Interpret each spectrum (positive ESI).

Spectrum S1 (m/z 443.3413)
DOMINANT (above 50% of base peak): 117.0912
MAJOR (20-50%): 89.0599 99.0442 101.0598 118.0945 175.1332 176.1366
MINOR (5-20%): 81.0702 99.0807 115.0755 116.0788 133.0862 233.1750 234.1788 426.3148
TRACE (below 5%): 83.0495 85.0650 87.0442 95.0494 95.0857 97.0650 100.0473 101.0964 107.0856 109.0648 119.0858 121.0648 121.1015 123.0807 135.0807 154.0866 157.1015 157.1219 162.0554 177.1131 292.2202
Likely formula C21H44O8 ([M+NH4]+, ion C21H48NO8+). What was isolated is the M+1 isotope of that ion. Confidence 0.80. Retention 438 s.

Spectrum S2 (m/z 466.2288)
DOMINANT (above 50% of base peak): 87.0442 [C4H7O2+] 155.0704 [C8H11O3+]
MAJOR (20-50%): 173.0811 [C8H13O4+] 259.1179 [C12H19O6+]
MINOR (5-20%): 105.0547 [C4H9O3+] 191.0916 [C8H15O5+] 241.1072 [C12H17O5+] 277.1285 [C12H21O7+ (C8H15NO4 lost)] 345.1548 [C16H25O8+ (C4H11NO3 lost)] 363.1653 [C16H27O9+ (C4H9NO2 lost)]
Likely CC(O)CC(=O)OC(C)CC(=O)OC(C)CC(=O)OC(C)CC(=O)OC(C)CC(=O)O (C20H32O11, [M+NH4]+). Likely class: Carboxylic acids and derivatives. Confidence 0.74. Retention 438 s.
Structure candidates for C20H32O11 [M+NH4]+, most likely first: 74% CC(O)CC(=O)OC(C)CC(=O)OC(C)CC(=O)OC(C)CC(=O)OC(C)CC(=O)O | 26% something else

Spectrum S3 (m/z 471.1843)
DOMINANT (above 50% of base peak): 471.1845 [C20H32NaO11+ (precursor)]
MAJOR (20-50%): 195.0631 [C8H12NaO4+] 281.1000 [C12H18NaO6+ (C8H14O5 lost)] 299.1107 [C12H20NaO7+ (C8H12O4 lost)]
MINOR (5-20%): 213.0736 [C8H14NaO5+] 367.1369 [C16H24NaO8+ (C4H8O3 lost)] 385.1474 [C16H26NaO9+ (C4H6O2 lost)]
TRACE (below 5%): 99.0444 107.0856 127.0366
Likely CC(O)CC(=O)OC(C)CC(=O)OC(C)CC(=O)OC(C)CC(=O)OC(C)CC(=O)O (C20H32O11, [M+Na]+). Likely class: Carboxylic acids and derivatives. Confidence 0.78. Retention 438 s.
Structure candidates for C20H32O11 [M+Na]+, most likely first: 78% CC(O)CC(=O)OC(C)CC(=O)OC(C)CC(=O)OC(C)CC(=O)OC(C)CC(=O)O | 22% something else

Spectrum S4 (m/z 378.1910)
DOMINANT (above 50% of base peak): 190.1229 [C12H16NO+ (C8H12O5 lost)] 191.1262
MINOR (5-20%): 105.0336 [C7H5O+] 106.0369 345.1700 363.1813
TRACE (below 5%): 299.1643 317.1754 327.1599
Composition C20H28NO6+; not identified further. This scan alone may not settle the call. Confidence 0.94. Retention 440 s.

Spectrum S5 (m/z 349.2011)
DOMINANT (above 50% of base peak): 292.9674 331.1909 [C20H27O4+ (H2O lost)] 349.2005 [C20H29O5+ (precursor)]
MAJOR (20-50%): 81.0702 [C6H9+] 93.0701 [C7H9+] 95.0493 [C6H7O+] 95.0855 [C7H11+] 107.0855 [C8H11+] 119.0857 [C9H11+] 121.1013 [C9H13+] 123.0804 [C8H11O+] 133.1013 [C10H13+] 144.0936 [C11H12+•] 145.1012 [C11H13+] 147.0806 [C10H11O+] 151.0756 [C9H11O2+ (C11H18O3 lost)] 157.1011 [C12H13+ (C8H16O5 lost)] 159.1172 [C12H15+ (C8H14O5 lost)] 161.0965 [C11H13O+ (C9H16O4 lost)] 162.1040 [C11H14O+•] 189.0912 [C12H13O2+ (C8H16O3 lost)] 204.1146 [C13H16O2+•] 243.1383 [C16H19O2+ (C4H10O3 lost)] 246.1125 257.1533 [C17H21O2+ (C3H8O3 lost)] 274.9566 285.1492 [C18H21O3+ (C2H8O2 lost)] 285.1853 [C19H25O2+ (CH2O2 + H2O lost)] 303.1594 [C18H23O4+ (C2H6O lost)] 313.1801 [C20H25O3+ (2 H2O lost)] 317.1125 331.1538
MINOR (5-20%): 135.0807 [C9H11O+] 148.0518 [C9H8O2+•] 175.1122 [C12H15O+ (C8H14O4 lost)] 303.1960 [C19H27O3+ (CH2O2 lost)]
Likely formula C20H28O5 ([M+H]+, ion C20H29O5+). Confidence 0.85. Retention 441 s.

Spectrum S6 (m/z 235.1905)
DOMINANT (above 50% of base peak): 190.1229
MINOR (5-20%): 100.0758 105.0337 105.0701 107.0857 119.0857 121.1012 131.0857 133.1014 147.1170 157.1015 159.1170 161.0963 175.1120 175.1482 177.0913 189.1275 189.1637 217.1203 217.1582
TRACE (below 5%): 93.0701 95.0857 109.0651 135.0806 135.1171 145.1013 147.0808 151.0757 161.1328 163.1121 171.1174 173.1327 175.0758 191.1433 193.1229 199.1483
Composition C12H27O4+; not identified further. This scan alone may not settle the call. Some main peaks are unassigned, so the spectrum may be mixed. Retention 442 s.

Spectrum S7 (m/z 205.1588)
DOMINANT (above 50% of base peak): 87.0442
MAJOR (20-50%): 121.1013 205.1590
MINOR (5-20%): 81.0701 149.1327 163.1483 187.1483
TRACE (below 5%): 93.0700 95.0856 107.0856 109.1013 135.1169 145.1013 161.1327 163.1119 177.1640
Composition C14H21O+; not identified further. Some main peaks are unassigned, so the spectrum may be mixed. Retention 443 s.

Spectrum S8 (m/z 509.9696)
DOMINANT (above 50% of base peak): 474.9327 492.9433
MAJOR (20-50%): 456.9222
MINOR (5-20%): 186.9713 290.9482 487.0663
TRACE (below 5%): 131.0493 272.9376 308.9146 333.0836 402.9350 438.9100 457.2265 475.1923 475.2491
Losses from the precursor: NH3 to 492.9433, H2O + NH3 to 474.9327. No formula scored well. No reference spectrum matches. Retention 443 s.

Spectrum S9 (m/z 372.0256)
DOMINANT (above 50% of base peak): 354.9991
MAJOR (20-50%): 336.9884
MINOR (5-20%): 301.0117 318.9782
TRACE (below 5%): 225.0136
Losses from the precursor: NH3 to 354.9991, H2O + NH3 to 336.9884. No formula scored well. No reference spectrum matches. Retention 443 s.

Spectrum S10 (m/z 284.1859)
DOMINANT (above 50% of base peak): 163.0755
MAJOR (20-50%): 105.0336 [C7H5O+ (C8H21NO3 lost)] 249.1492 [C15H21O3+ (H2O + NH3 lost)] 267.1594 [C15H23O4+ (NH3 lost)]
MINOR (5-20%): 93.0700 [C7H9+ (C8H17NO4 lost)] 95.0492 [C6H7O+ (C9H19NO3 lost)] 95.0857 [C7H11+ (C8H15NO4 lost)] 99.0441 [C5H7O2+ (C10H19NO2 lost)] 105.0701 [C8H9+ (C7H17NO4 lost)] 113.0598 [C6H9O2+ (C9H17NO2 lost)] 119.0856 [C9H11+ (C6H15NO4 lost)] 121.0650 [C8H9O+ (C7H17NO3 lost)] 121.1013 [C9H13+ (C6H13NO4 lost)] 133.1010 [C10H13+ (C5H13NO4 lost)] 145.1013 [C11H13+ (C4H13NO4 lost)] 147.1172 [C11H15+ (C4H11NO4 lost)] 161.1327 [C12H17+ (C3H9NO4 lost)] 185.1328 [C14H17+ (CH9NO4 lost)] 189.1274 [C13H17O+ (C2H9NO3 lost)] 203.1438 [C14H19O+ (CH7NO3 lost)] 207.1385 [C13H19O2+ (C2H7NO2 lost)] 221.1190 221.1537 [C14H21O2+ (CH5NO2 lost)] 231.1380 [C15H19O2+ (2 H2O + NH3 lost)] 249.1131 266.1923 267.1234
TRACE (below 5%): 107.0858 [C8H11+ (C7H15NO4 lost)] 109.0650 [C7H9O+ (C8H17NO3 lost)] 109.1012 [C8H13+ (C7H13NO4 lost)] 123.0805 [C8H11O+ (C7H15NO3 lost)] 163.1122 [C11H15O+ (C4H11NO3 lost)] 175.1483 [C13H19+ (C2H7NO4 lost)] 203.1066 [C13H15O2+ (C2H11NO2 lost)] 239.1277 [C13H19O4+ (C2H7N lost)] 266.0819
Likely formula C15H22O4 ([M+NH4]+, ion C15H26NO4+). Confidence 0.96. Retention 447 s.

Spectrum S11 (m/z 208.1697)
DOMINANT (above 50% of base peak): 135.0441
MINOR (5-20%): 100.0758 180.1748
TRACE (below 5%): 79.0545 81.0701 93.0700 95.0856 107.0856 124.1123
Ion formula probably C13H22NO+. Retention 448 s.

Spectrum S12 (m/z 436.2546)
DOMINANT (above 50% of base peak): 129.0547 [C6H9O3+] 147.0653 [C6H11O4+] 201.1122 [C10H17O4+]
MAJOR (20-50%): 101.0598 [C5H9O2+] 111.0441 [C6H7O2+]
MINOR (5-20%): 183.1017 [C10H15O3+] 329.1597 401.2133
TRACE (below 5%): 83.0493 311.1493 347.1699 347.2214
[M+NH4]+ of C20H34O9; best candidate, uncertain: (AA-BD)2 linear, O=C(O)CCCCC(=O)OCCCCOC(=O)CCCCC(=O)OCCCCO. Likely class: Hydroxy acids and derivatives. Confidence 0.63. Retention 449 s.
Structure candidates for C20H34O9 [M+NH4]+, most likely first: 63% (AA-BD)2 linear, O=C(O)CCCCC(=O)OCCCCOC(=O)CCCCC(=O)OCCCCO | 37% something else

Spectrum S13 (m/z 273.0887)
DOMINANT (above 50% of base peak): 175.0156 [C6H8O4P+ (C6H10O lost)] 187.0156 [C7H8O4P+ (C5H10O lost)] 215.0469 [C9H12O4P+ (C3H6O lost)]
MINOR (5-20%): 98.9843 [H4O4P+ (C12H14O lost)] 115.0543 [C9H7+ (C3H11O5P lost)] 117.0700 [C9H9+ (C3H9O5P lost)] 144.0445 205.0262 [C7H10O5P+ (C5H8 lost)]
TRACE (below 5%): 107.0492 [C7H7O+ (C5H11O4P lost)] 135.0805 197.0363 273.0889 [C12H18O5P+ (precursor)]
Ion formula probably C12H18O5P+. Confidence 0.78. Retention 450 s.

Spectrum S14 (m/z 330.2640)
DOMINANT (above 50% of base peak): 159.1169 [C12H15+ (C6H21NO4 lost)] 173.1327 [C13H17+ (C5H19NO4 lost)] 199.1482 [C15H19+ (C3H17NO4 lost)] 217.1590 [C15H21O+ (C3H15NO3 lost)] 235.1695 [C15H23O2+ (C3H13NO2 lost)]
MAJOR (20-50%): 95.0856 [C7H11+] 119.0856 [C9H11+] 133.1012 [C10H13+ (C8H23NO4 lost)] 143.0856 [C11H11+ (C7H25NO4 lost)] 147.1169 [C11H15+ (C7H21NO4 lost)] 157.1014 [C12H13+ (C6H23NO4 lost)] 161.0964 [C11H13O+ (C7H23NO3 lost)] 245.9191 253.1802 [C15H25O3+ (C3H11NO lost)] 295.1544
MINOR (5-20%): 81.0700 [C6H9+] 93.0700 [C7H9+] 95.0493 [C6H7O+] 105.0701 [C8H9+] 107.0857 [C8H11+] 109.1016 [C8H13+] 121.1012 [C9H13+] 123.0807 [C8H11O+] 131.0854 [C10H11+ (C8H25NO4 lost)] 145.1014 [C11H13+ (C7H23NO4 lost)] 161.1327 [C12H17+ (C6H19NO4 lost)] 171.1169 [C13H15+ (C5H21NO4 lost)] 175.1120 [C12H15O+ (C6H21NO3 lost)] 177.1277 [C12H17O+ (C6H19NO3 lost)] 187.1481 205.1586 235.1338 240.9132 249.1487 263.9299 277.1801
Likely formula C18H32O4 ([M+NH4]+, ion C18H36NO4+). Confidence 0.89. Retention 450 s.

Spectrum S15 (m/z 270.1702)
DOMINANT (above 50% of base peak): 149.0598 235.1694
MAJOR (20-50%): 105.0337 [C7H5O+ (C7H19NO3 lost)] 119.0855 [C9H11+ (C5H13NO4 lost)] 133.1014 [C10H13+ (C4H11NO4 lost)] 140.1154 159.1170 [C12H15+ (C2H9NO4 lost)] 175.1482 [C13H19+ (CH5NO4 lost)] 189.1276 [C13H17O+ (CH7NO3 lost)] 207.1383 [C13H19O2+ (CH5NO2 lost)] 217.1228 [C14H17O2+ (2 H2O + NH3 lost)] 217.1586 235.1337 [C14H19O3+ (H2O + NH3 lost)] 253.1441 [C14H21O4+ (NH3 lost)] 253.1810
MINOR (5-20%): 81.0702 [C6H9+ (C8H15NO4 lost)] 93.0700 [C7H9+ (C7H15NO4 lost)] 95.0857 [C7H11+ (C7H13NO4 lost)] 97.0649 [C6H9O+ (C8H15NO3 lost)] 107.0857 [C8H11+ (C6H13NO4 lost)] 109.0650 [C7H9O+ (C7H15NO3 lost)] 121.1013 [C9H13+ (C5H11NO4 lost)] 125.0967 [C8H13O+ (C6H11NO3 lost)] 139.1120 [C9H15O+ (C5H9NO3 lost)] 147.1170 [C11H15+ (C3H9NO4 lost)] 157.1015 [C12H13+ (C2H11NO4 lost)] 161.1322 [C12H17+ (C2H7NO4 lost)] 163.0755 173.1329 [C13H17+ (CH7NO4 lost)] 175.1125 [C12H15O+ (C2H9NO3 lost)] 189.1638 193.1221 [C12H17O2+ (C2H7NO2 lost)] 199.1479 235.0974 252.1683 253.1070
Likely formula C14H20O4 ([M+NH4]+, ion C14H24NO4+). Confidence 0.76. Retention 452 s.

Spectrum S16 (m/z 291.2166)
DOMINANT (above 50% of base peak): 99.0806 [C6H11O+ (C9H20O4 lost)] 115.0754 [C6H11O2+ (C9H20O3 lost)] 157.1224 [C9H17O2+ (C6H14O3 lost)]
MAJOR (20-50%): 81.0701 [C6H9+] 93.0699 [C7H9+ (C8H22O5 lost)] 97.0649 [C6H9O+ (C9H22O4 lost)] 107.0855 [C8H11+ (C7H20O5 lost)] 109.0649 [C7H9O+ (C8H22O4 lost)] 117.0910 [C6H13O2+ (C9H18O3 lost)] 119.0856 [C9H11+ (C6H20O5 lost)] 131.0855 [C10H11+ (C5H20O5 lost)] 145.1011 [C11H13+ (C4H18O5 lost)] 157.1024 171.1166 185.1329 213.1280 227.1432 231.1364 245.1539 255.1385 273.1145 273.1498 273.1860
MINOR (5-20%): 85.0650 [C5H9O+] 95.0857 [C7H11+ (C8H20O5 lost)] 121.1012 [C9H13+ (C6H18O5 lost)] 123.0807 [C8H11O+ (C7H20O4 lost)] 133.1012 [C10H13+ (C5H18O5 lost)] 147.0805 [C10H11O+ (C5H20O4 lost)] 149.0957 [C10H13O+ (C5H18O4 lost)] 159.1171 [C12H15+ (C3H16O5 lost)] 161.0962 173.1325 [C13H17+ (C2H14O5 lost)] 213.0921 231.1014 231.1735
Likely formula C15H30O5 ([M+H]+, ion C15H31O5+). Confidence 0.82. Retention 453 s.

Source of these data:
Source given for the study: environmental samples
Mass spectrometer: Q Exactive
Preparation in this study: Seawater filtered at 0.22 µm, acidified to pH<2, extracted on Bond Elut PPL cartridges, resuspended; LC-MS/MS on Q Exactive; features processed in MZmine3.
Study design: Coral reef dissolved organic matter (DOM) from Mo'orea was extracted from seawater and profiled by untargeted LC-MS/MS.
Method: Q Exactive LC-MS/MS, PPL extract
Material: seawater DOM (PPL extract)
Setting: coral reef, Mo'orea
Title: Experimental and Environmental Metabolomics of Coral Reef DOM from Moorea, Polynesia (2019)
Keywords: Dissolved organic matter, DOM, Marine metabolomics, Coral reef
